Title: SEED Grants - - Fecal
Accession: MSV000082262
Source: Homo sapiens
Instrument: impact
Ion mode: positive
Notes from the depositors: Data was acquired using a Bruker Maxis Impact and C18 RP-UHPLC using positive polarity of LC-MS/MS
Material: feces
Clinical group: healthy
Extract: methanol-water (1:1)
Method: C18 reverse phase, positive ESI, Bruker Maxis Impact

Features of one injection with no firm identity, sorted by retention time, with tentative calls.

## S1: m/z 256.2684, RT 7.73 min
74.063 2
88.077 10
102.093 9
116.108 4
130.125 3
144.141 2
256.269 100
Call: Small ions: 130.125 C7H16NO+, 102.093 C5H12NO+.

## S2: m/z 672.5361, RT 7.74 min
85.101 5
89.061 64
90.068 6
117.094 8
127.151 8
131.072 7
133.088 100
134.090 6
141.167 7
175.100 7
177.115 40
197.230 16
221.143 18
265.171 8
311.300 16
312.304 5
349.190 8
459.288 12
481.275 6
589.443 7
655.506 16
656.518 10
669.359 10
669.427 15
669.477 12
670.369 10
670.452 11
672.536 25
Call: Mass differences fit NH3 to 655.506. Small ions: 89.061 C4H9O2+, 85.101 C6H13+. Often a marker: 89.061 (polyethylene glycol unit); isomers are possible.

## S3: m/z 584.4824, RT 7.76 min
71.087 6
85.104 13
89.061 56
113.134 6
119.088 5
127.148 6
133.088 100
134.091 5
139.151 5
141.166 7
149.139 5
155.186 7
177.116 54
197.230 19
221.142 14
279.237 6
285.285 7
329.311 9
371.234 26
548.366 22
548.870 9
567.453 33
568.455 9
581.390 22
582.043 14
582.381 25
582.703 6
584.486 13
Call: Ion formula probably C34H66NO6+. This spectrum alone may not be enough to confirm it.
Peaks:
71.087: C5H11+
113.134: C8H17+
119.088: C9H11+
127.148: C9H19+
584.486: C34H66NO6+ precursor

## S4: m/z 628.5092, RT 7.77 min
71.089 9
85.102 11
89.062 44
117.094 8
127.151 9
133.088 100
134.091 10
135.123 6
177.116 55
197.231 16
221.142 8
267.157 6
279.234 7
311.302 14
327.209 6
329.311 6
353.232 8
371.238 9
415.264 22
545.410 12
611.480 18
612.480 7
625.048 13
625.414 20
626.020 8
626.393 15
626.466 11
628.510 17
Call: Mass differences fit NH3 to 611.480. Small ions: 89.062 C4H9O2+, 85.102 C6H13+. Often a marker: 89.062 (polyethylene glycol unit); isomers are possible.

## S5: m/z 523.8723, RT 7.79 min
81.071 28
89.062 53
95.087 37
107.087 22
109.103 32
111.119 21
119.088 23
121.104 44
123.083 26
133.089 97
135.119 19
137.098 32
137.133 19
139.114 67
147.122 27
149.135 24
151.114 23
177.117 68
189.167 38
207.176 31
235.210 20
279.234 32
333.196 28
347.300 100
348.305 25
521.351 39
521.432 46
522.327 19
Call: Small ions: 111.119 C8H15+, 109.103 C8H13+, 107.087 C8H11+, 95.087 C7H11+, 89.062 C4H9O2+, 81.071 C6H9+. Often a marker: 89.062 (polyethylene glycol unit); isomers are possible.

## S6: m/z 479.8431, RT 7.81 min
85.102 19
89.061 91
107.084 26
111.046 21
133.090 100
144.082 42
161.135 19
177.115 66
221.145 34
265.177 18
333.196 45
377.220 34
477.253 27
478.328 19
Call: Small ions: 111.046 C6H7O2+, 89.061 C4H9O2+, 85.102 C6H13+. Often a marker: 89.061 (polyethylene glycol unit); isomers are possible.

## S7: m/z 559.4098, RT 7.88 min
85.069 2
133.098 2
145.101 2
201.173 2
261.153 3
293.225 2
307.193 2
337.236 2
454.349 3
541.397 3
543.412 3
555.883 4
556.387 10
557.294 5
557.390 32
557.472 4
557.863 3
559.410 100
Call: Tentative formulas, best first: C33H55N2O5+ 0.22.

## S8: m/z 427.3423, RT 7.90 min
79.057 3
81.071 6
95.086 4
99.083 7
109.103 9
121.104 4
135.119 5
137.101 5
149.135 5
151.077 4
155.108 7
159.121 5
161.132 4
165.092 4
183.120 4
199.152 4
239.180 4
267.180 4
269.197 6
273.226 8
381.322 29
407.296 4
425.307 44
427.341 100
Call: Small ions: 109.103 C8H13+, 81.071 C6H9+.

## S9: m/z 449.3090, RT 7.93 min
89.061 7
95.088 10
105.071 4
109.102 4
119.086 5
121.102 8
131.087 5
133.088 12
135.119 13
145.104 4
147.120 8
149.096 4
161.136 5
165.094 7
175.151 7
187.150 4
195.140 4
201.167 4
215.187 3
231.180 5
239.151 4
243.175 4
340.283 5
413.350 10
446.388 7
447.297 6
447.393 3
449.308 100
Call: Small ions: 135.119 C10H15+, 121.102 C9H13+, 109.102 C8H13+, 89.061 C4H9O2+. Often a marker: 89.061 (polyethylene glycol unit); isomers are possible.

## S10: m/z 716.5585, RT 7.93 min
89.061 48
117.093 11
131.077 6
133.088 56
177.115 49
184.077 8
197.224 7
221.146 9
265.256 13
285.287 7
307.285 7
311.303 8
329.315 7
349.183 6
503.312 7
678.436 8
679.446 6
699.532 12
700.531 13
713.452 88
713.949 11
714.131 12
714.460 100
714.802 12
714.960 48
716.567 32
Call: Mass differences fit NH3 to 699.532. Small ions: 89.061 C4H9O2+. Often a marker: 89.061 (polyethylene glycol unit); isomers are possible.

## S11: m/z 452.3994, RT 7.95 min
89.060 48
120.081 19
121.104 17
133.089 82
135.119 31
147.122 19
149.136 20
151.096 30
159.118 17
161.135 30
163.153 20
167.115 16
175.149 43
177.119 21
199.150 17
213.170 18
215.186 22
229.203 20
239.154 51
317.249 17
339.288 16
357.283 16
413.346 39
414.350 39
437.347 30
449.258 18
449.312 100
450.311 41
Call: Small ions: 135.119 C10H15+, 89.060 C4H9O2+. Often a marker: 89.060 (polyethylene glycol unit); isomers are possible.

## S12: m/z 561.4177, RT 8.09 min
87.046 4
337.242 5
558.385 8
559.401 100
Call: Tentative formulas, best first: C34H57O6+ 0.50.

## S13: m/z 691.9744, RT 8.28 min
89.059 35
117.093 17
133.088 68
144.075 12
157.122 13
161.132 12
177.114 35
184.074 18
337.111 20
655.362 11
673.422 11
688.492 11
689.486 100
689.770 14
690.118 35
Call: Small ions: 144.075 C5H10N3O2+, 89.059 C4H9O2+. Often a marker: 89.059 (polyethylene glycol unit); isomers are possible.

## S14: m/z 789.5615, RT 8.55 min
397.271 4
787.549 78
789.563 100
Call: Ion formula probably C48H78NaO7+.

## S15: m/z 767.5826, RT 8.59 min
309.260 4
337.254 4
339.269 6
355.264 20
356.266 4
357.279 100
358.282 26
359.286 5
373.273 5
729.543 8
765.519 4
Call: Likely formula C48H78O7 ([M+H]+, ion C48H79O7+). Likely class: Steroids and steroid derivatives.
Peaks:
309.260: C23H33+
337.254: C24H33O+
339.269: C24H35O+
355.264: C24H35O2+
357.279: C24H37O2+
373.273: C24H37O3+
Candidates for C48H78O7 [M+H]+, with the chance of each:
0.11 CC(CCC(=O)OC1CCC2(C)C(CCC3C2CC(O)C2(C)C(C(C)CCC(=O)O)CCC32)C1)C1CCC2C3CCC4CC(O)CCC4(C)C3CC(O)C12C
0.05 CC(CCC(=O)OC1CCC2(C)C(C1)CC(O)C1C2CCC2(C)C(C(C)CCC(=O)O)CCC12)C1CCC2C3C(O)CC4CC(O)CCC4(C)C3CCC12C
0.84 not listed

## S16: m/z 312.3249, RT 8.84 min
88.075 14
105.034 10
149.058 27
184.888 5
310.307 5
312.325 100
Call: Ion formula C20H42NO+; adduct and structure open. A better scan would help confirm this.

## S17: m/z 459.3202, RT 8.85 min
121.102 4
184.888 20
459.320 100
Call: Ion formula probably C30H44NaO2+. Another ion of the same compound would help confirm this.

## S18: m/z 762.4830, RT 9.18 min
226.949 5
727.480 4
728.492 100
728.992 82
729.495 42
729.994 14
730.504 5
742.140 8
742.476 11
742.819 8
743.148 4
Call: Mass differences fit HF to 742.476, H2S to 728.492.

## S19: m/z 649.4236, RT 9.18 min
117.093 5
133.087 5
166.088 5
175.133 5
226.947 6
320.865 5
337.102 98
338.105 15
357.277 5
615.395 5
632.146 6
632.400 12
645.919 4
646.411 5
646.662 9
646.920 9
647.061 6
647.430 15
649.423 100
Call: Tentative formulas, best first: C39H57N2O6+ 0.25. Mass differences fit NH3 to 632.400.
